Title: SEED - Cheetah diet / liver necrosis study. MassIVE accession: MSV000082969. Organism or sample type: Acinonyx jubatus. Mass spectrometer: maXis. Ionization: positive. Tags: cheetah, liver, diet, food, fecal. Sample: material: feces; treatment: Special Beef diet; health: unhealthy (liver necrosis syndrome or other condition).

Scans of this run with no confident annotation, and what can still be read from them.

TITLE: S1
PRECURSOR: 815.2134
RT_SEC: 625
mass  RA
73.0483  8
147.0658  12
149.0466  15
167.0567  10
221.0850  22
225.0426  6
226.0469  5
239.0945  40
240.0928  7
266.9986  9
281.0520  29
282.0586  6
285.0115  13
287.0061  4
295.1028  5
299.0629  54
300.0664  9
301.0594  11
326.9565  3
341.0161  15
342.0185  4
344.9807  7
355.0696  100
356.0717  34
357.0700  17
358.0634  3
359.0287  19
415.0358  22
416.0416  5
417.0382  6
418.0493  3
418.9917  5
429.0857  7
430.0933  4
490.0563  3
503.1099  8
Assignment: Small ions: 167.0567 C6H7N4O2+, 147.0658 C6H11O4+.

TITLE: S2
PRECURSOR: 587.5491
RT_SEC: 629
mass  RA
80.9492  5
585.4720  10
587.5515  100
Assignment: Reads as inorganic or metal-containing ion. This scan alone may not settle the call.

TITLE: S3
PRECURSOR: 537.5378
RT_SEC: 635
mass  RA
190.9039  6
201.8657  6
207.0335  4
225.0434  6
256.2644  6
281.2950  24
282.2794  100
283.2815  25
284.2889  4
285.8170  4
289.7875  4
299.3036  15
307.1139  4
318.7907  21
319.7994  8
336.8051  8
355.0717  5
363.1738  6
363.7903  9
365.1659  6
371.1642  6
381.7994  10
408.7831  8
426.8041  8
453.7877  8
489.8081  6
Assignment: [M+H]+ of C34H68N2O2; a weak lead is N-[2-(hexadecanoylamino)ethyl]hexadecanamide, CCCCCCCCCCCCCCCC(=O)NCCNC(=O)CCCCCCCCCCCCCCC or something close to it. Likely class: Fatty Acyls.
Structure candidates for C34H68N2O2 [M+H]+, most likely first: 63% N-[2-(hexadecanoylamino)ethyl]hexadecanamide, CCCCCCCCCCCCCCCC(=O)NCCNC(=O)CCCCCCCCCCCCCCC | 37% not listed
Peaks: 282.2794: C18H36NO+ | 281.2950: C18H37N2+ | 256.2644: C16H34NO+

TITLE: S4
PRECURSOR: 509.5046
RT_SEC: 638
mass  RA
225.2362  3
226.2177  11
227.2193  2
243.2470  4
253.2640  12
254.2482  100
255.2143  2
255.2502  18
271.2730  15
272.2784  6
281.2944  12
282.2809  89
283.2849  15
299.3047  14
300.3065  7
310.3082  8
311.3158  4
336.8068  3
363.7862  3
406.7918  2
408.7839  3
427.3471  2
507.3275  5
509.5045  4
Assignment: [M+H]+ of C32H64N2O2; probably N-[2-(tetradecanoylamino)ethyl]hexadecanamide, CCCCCCCCCCCCCCCC(=O)NCCNC(=O)CCCCCCCCCCCCC or a near isomer. Likely class: Fatty Acyls. This scan alone may not settle the call.
Structure candidates for C32H64N2O2 [M+H]+, most likely first: 73% N-[2-(tetradecanoylamino)ethyl]hexadecanamide, CCCCCCCCCCCCCCCC(=O)NCCNC(=O)CCCCCCCCCCCCC | 27% not listed
Peaks: 509.5045: precursor | 282.2809: C18H36NO+ | 254.2482: C16H32NO+ | 253.2640: C16H33N2+ | 226.2177: C14H28NO+

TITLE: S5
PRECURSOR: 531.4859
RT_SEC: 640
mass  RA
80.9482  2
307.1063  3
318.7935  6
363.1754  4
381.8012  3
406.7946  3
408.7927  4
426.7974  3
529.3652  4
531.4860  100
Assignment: The ion is C32H64N2NaO2+. This ion alone may not settle the call.

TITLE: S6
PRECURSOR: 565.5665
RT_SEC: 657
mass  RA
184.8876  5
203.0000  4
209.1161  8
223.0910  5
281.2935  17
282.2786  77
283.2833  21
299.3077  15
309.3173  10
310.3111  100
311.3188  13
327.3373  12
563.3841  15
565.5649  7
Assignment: [M+H]+ of C36H72N2O2; probably N-[2-(hexadecanoylamino)ethyl]octadecanamide, CCCCCCCCCCCCCCCCCC(=O)NCCNC(=O)CCCCCCCCCCCCCCC or a near isomer.

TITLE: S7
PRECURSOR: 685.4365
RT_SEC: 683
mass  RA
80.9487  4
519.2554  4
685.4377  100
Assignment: The ion is C42H63NaO4P+. This ion alone may not settle the call.

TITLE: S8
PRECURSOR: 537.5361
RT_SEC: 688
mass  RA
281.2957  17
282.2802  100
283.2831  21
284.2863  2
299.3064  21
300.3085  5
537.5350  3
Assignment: [M+H]+ of C34H68N2O2; a weak lead is N-[2-(hexadecanoylamino)ethyl]hexadecanamide, CCCCCCCCCCCCCCCC(=O)NCCNC(=O)CCCCCCCCCCCCCCC or something close to it.
Structure candidates for C34H68N2O2 [M+H]+, most likely first: 68% N-[2-(hexadecanoylamino)ethyl]hexadecanamide, CCCCCCCCCCCCCCCC(=O)NCCNC(=O)CCCCCCCCCCCCCCC | 32% not listed
Peaks: 537.5350: precursor | 299.3064: C18H39N2O+ | 282.2802: C18H36NO+ | 281.2957: C18H37N2+

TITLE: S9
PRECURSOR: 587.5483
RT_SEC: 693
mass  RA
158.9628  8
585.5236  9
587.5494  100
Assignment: Reads as inorganic or metal-containing ion. This scan alone may not settle the call.

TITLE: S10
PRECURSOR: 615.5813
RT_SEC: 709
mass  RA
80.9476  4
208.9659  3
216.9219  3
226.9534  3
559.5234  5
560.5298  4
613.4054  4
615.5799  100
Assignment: The ion is C38H76N2NaO2+. This ion alone may not settle the call.

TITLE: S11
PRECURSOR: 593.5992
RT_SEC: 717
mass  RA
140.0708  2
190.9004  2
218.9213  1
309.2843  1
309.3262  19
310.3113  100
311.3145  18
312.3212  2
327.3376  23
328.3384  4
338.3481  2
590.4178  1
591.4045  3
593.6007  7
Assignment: [M+H]+ of C38H76N2O2; probably CCCCCCCCCCCCCCCCCC(=O)NCCNC(=O)CCCCCCCCCCCCCCCCC or a near isomer. Likely class: Fatty Acyls.
Structure candidates for C38H76N2O2 [M+H]+, most likely first: 75% CCCCCCCCCCCCCCCCCC(=O)NCCNC(=O)CCCCCCCCCCCCCCCCC | 25% not listed
Peaks: 593.6007: precursor | 327.3376: C20H43N2O+ | 310.3113: C20H40NO+ | 309.3262: C20H41N2+

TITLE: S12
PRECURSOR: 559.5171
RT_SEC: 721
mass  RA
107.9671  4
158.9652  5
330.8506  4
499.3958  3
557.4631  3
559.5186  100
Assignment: Reads as inorganic or metal-containing ion.

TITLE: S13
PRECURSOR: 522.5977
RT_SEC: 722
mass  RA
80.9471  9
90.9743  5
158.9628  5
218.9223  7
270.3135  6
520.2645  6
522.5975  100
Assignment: Best ion formula, uncertain: C36H76N+. This scan alone may not settle the call.

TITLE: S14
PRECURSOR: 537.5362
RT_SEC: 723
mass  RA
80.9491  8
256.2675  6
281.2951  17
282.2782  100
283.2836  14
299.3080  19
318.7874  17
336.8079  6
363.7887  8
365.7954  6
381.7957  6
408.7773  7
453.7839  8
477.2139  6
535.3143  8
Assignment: Best ion formula, uncertain: C34H69N2O2+. This scan alone may not settle the call.

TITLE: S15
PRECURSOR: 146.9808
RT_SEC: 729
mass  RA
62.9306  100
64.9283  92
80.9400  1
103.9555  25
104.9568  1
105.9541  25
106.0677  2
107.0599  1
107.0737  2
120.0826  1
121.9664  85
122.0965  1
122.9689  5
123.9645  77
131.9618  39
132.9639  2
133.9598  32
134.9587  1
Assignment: Reads as inorganic or metal-containing ion.

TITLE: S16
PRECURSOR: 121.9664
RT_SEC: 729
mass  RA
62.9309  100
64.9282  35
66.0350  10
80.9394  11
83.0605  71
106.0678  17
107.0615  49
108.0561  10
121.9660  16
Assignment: Reads as inorganic or metal-containing ion. This scan alone may not settle the call.
